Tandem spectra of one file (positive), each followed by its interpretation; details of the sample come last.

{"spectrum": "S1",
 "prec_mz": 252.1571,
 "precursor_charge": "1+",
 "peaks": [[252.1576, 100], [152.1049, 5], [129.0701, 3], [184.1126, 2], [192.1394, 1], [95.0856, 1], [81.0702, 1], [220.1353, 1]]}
By mass alone: 95.0856 C7H11+, 81.0702 C6H9+. Eluted at 7.8 min.

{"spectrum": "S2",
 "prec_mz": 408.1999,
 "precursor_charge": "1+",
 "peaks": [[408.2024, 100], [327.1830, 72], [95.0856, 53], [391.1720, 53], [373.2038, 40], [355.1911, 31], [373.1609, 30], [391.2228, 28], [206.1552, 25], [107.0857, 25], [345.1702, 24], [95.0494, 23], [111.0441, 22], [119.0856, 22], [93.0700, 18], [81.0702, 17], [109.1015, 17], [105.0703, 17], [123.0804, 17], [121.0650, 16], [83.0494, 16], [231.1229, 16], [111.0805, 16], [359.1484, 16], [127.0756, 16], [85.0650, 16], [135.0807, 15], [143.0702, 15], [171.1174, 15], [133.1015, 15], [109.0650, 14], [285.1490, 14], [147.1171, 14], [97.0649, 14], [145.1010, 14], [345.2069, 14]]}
By mass alone: 171.1174 C13H15+, 147.1171 C11H15+, 145.1010 C11H13+, 143.0702 C7H11O3+, 135.0807 C9H11O+, 133.1015 C10H13+, 127.0756 C7H11O2+, 123.0804 C8H11O+, 121.0650 C8H9O+, 119.0856 C9H11+, 111.0805 C7H11O+, 111.0441 C6H7O2+, 109.1015 C8H13+, 109.0650 C7H9O+, 107.0857 C8H11+, 105.0703 C8H9+, 97.0649 C6H9O+, 95.0856 C7H11+, 95.0494 C6H7O+, 93.0700 C7H9+, 85.0650 C5H9O+, 83.0494 C5H7O+, 81.0702 C6H9+. Eluted at 7.8 min.

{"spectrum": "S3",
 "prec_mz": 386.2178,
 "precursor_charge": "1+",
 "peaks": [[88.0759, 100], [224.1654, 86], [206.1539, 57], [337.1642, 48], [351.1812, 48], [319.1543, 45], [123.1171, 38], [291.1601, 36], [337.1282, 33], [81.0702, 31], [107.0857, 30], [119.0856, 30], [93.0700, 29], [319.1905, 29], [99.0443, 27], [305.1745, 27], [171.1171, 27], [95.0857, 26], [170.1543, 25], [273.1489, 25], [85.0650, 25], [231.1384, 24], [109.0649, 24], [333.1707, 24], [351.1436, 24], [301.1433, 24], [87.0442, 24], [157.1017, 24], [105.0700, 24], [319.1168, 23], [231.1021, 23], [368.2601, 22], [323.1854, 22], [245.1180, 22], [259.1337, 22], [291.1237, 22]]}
By mass alone: 171.1171 C13H15+, 170.1543 C10H20NO+, 157.1017 C12H13+, 123.1171 C9H15+, 119.0856 C9H11+, 109.0649 C7H9O+, 107.0857 C8H11+, 105.0700 C8H9+, 99.0443 C5H7O2+, 95.0857 C7H11+, 93.0700 C7H9+, 88.0759 C4H10NO+, 87.0442 C4H7O2+, 85.0650 C5H9O+, 81.0702 C6H9+. Eluted at 7.8 min.

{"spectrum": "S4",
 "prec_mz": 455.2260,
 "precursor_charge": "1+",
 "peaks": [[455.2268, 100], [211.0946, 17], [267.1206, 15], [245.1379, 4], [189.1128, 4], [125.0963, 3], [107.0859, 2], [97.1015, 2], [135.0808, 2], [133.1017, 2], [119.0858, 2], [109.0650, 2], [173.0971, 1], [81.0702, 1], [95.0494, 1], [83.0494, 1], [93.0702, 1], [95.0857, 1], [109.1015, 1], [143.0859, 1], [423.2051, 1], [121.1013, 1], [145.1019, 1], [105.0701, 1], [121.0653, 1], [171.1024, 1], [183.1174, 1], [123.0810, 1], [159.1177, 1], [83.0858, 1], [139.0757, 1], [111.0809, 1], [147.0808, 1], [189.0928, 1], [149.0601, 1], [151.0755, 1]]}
By mass alone: 171.1024 C9H15O3+, 145.1019 C11H13+, 143.0859 C11H11+, 135.0808 C9H11O+, 133.1017 C10H13+, 125.0963 C8H13O+, 121.1013 C9H13+, 121.0653 C8H9O+, 119.0858 C9H11+, 109.1015 C8H13+, 109.0650 C7H9O+, 107.0859 C8H11+, 105.0701 C8H9+, 97.1015 C7H13+, 95.0857 C7H11+, 95.0494 C6H7O+, 93.0702 C7H9+, 83.0494 C5H7O+, 81.0702 C6H9+. Eluted at 7.8 min.

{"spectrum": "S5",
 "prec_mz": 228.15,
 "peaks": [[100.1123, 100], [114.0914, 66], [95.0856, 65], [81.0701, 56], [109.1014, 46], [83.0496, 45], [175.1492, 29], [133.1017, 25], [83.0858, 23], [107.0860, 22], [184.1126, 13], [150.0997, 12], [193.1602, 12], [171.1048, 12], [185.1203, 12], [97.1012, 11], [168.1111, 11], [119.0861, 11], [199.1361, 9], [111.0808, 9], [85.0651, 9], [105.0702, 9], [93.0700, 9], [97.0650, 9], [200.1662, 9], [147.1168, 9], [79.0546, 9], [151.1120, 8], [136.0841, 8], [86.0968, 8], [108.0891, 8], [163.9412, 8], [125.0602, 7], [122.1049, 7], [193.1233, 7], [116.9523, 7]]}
By mass alone: 151.1120 C10H15O+, 147.1168 C11H15+, 133.1017 C10H13+, 119.0861 C9H11+, 109.1014 C8H13+, 107.0860 C8H11+, 105.0702 C8H9+, 100.1123 C6H14N+, 97.1012 C7H13+, 95.0856 C7H11+, 93.0700 C7H9+, 86.0968 C5H12N+, 83.0858 C6H11+, 81.0701 C6H9+, 79.0546 C6H7+. Eluted at 7.9 min.

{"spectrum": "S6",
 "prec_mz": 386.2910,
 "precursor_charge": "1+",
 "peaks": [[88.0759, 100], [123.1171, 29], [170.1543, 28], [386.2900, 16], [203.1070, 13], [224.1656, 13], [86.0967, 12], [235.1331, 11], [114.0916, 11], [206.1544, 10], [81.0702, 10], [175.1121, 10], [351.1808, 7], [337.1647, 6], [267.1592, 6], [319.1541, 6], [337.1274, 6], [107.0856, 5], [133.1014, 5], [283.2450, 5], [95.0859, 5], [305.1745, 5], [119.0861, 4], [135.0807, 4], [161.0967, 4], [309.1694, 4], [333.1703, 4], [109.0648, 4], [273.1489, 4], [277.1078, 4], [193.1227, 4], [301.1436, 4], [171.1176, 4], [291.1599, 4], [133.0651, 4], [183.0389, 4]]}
By mass alone: 170.1543 C10H20NO+, 133.1014 C10H13+, 123.1171 C9H15+, 114.0916 C6H12NO+, 107.0856 C8H11+, 88.0759 C4H10NO+, 86.0967 C5H12N+, 81.0702 C6H9+. Eluted at 7.9 min.

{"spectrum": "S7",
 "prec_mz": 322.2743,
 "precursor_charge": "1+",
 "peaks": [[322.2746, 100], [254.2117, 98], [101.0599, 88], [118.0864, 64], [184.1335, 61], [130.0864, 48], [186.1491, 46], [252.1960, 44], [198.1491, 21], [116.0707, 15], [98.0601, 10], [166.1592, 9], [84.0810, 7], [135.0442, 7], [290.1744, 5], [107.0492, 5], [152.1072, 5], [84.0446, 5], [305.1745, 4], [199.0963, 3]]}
By mass alone: 166.1592 C11H20N+, 152.1072 C9H14NO+, 130.0864 C6H12NO2+, 118.0864 C5H12NO2+, 116.0707 C5H10NO2+, 107.0492 C7H7O+, 101.0599 C5H9O2+, 98.0601 C5H8NO+, 84.0810 C5H10N+, 84.0446 C4H6NO+. Eluted at 7.9 min.

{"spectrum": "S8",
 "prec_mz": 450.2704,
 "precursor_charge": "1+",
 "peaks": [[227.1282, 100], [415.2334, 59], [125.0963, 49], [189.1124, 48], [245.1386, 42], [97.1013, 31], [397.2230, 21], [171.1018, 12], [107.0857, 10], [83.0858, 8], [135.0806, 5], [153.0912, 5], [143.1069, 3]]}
By mass alone: 171.1018 C9H15O3+, 135.0806 C9H11O+, 125.0963 C8H13O+, 107.0857 C8H11+, 97.1013 C7H13+, 83.0858 C6H11+. Eluted at 8.0 min.

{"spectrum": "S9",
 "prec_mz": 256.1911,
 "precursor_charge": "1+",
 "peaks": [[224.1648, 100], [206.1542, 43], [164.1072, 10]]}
Unassigned. Eluted at 8.0 min.

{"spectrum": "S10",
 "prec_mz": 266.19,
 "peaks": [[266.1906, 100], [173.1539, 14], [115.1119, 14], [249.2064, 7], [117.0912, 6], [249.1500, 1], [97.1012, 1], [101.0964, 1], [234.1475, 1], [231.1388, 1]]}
By mass alone: 173.1539 C10H21O2+, 117.0912 C6H13O2+, 115.1119 C7H15O+. Eluted at 8.1 min.

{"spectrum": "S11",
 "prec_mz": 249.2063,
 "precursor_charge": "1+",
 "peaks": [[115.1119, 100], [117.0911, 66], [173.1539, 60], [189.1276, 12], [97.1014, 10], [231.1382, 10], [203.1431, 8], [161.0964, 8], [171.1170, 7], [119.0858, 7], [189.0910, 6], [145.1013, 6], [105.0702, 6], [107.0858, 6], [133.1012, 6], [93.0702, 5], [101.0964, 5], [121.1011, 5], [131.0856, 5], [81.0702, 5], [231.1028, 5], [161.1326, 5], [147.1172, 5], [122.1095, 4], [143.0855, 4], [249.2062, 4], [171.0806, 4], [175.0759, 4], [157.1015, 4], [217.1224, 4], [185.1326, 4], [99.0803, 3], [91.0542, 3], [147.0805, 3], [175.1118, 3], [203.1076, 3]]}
By mass alone: 173.1539 C10H21O2+, 117.0911 C6H13O2+, 115.1119 C7H15O+, 101.0964 C6H13O+. Eluted at 8.1 min.

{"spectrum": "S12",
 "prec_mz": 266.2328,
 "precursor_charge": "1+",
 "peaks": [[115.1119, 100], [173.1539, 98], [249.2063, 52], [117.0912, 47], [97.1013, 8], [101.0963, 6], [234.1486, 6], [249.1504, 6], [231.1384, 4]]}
Not annotated. Eluted at 8.1 min.

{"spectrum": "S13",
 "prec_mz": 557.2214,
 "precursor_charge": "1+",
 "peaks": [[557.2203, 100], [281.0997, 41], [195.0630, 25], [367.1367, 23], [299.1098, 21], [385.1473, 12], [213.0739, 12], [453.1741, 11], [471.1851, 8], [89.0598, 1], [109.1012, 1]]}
No annotation. Eluted at 8.1 min.

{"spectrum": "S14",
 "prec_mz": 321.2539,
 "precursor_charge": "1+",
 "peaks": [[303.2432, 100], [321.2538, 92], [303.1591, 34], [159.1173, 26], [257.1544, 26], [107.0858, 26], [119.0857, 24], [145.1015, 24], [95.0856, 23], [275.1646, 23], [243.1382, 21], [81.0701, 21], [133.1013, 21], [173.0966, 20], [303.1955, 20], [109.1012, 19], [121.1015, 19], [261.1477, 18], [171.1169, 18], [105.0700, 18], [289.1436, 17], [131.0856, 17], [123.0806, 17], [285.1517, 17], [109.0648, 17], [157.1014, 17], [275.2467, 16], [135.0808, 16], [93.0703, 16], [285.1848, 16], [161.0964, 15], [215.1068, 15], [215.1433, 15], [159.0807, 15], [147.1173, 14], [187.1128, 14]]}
By mass alone: 171.1169 C13H15+, 159.1173 C12H15+, 157.1014 C12H13+, 147.1173 C11H15+, 145.1015 C11H13+, 135.0808 C9H11O+, 133.1013 C10H13+, 131.0856 C10H11+, 123.0806 C8H11O+, 121.1015 C9H13+, 119.0857 C9H11+, 109.1012 C8H13+, 109.0648 C7H9O+, 107.0858 C8H11+, 105.0700 C8H9+, 95.0856 C7H11+, 93.0703 C7H9+, 81.0701 C6H9+. Eluted at 8.1 min.

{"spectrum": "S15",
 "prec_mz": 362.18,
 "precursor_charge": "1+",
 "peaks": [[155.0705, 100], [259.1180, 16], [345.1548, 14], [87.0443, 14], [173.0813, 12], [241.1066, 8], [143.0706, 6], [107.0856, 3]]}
By mass alone: 173.0813 C8H13O4+, 155.0705 C8H11O3+, 143.0706 C7H11O3+, 87.0443 C4H7O2+. Eluted at 8.1 min.

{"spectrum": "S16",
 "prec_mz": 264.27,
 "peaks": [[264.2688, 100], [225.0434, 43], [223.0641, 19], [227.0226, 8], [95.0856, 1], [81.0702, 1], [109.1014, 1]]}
Reads as siloxane background ion. Eluted at 8.1 min.

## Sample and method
Source given for the study: environmental samples
Instrument: Q Exactive
Preparation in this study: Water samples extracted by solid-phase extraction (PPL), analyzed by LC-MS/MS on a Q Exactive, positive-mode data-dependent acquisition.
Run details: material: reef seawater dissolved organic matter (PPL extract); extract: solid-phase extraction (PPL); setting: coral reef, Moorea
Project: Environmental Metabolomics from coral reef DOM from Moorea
